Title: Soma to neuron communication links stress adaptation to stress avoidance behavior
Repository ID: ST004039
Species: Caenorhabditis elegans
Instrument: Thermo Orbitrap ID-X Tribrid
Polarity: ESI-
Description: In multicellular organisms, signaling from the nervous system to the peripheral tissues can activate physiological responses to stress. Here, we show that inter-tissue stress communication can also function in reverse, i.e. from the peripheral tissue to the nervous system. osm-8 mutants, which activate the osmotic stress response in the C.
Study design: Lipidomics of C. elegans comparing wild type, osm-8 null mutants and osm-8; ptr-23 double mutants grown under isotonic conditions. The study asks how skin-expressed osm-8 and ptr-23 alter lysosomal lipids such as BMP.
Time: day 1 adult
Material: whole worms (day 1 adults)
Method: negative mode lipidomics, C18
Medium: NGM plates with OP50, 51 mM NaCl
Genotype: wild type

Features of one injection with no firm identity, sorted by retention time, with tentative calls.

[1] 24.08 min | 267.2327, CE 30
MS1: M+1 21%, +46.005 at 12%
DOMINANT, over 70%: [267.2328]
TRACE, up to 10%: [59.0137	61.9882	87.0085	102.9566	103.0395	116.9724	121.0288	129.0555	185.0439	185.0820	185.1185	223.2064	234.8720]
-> Tentative composition C17H31O2-.

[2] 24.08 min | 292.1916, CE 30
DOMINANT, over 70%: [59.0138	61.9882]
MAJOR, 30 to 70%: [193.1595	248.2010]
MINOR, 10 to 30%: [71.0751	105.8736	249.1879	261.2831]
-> Tentative composition C17H26NO3-. Another ion of the same compound would help confirm this. (p = 0.81) The spectrum may be mixed.
Peak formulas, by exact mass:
248.2010 C16H26NO- (loss of CO2)
193.1595 C13H21O- (loss of C4H5NO2)
59.0138 C2H3O2-

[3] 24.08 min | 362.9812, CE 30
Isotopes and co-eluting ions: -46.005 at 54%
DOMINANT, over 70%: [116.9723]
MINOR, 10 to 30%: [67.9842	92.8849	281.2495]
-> Reads as inorganic or metal-containing ion. (p = 0.65)

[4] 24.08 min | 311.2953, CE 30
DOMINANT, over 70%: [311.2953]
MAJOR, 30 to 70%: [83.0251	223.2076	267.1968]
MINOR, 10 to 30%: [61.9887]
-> The ion is C20H39O2-. The spectrum may be mixed.

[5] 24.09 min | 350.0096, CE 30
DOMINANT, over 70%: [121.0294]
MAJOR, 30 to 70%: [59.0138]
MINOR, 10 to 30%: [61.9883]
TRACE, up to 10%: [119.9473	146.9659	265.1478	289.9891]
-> Formula candidates: C15H10Cl2N3O3- (68% of fragment height).

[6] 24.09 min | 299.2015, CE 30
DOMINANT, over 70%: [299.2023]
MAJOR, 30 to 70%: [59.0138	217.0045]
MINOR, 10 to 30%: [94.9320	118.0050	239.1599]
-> Tentative composition C20H27O2-. A better scan would help confirm this. The spectrum may be mixed.

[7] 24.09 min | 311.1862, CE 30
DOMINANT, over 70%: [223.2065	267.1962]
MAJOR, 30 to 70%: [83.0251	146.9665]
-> [M-H]- of C17H28O5; best candidate, uncertain: COC(C)(C)CCCC(C)CC=C(C(=O)O)C(C)=CC(=O)O. (p = 0.52) The spectrum may be mixed.
Candidates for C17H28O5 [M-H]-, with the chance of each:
COC(C)(C)CCCC(C)CC=C(C(=O)O)C(C)=CC(=O)O: 0.52
5-oxo-2-(1-oxododecan-2-yl)oxolane-2-carboxylic acid, CCCCCCCCCCC(C=O)C1(C(=O)O)CCC(=O)O1: 0.06
something else: 0.42
Peak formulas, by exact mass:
267.1962 C16H27O3- (loss of CO2)
223.2065 C15H27O- (loss of C2O4)

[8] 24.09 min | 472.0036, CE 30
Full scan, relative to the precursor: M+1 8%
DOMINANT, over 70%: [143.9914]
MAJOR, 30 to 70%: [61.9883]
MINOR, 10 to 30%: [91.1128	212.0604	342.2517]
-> Probably not a sample metabolite as such: salt cluster ion, C10H15NO13Na5-. A better scan would help confirm this. (p = 0.69)
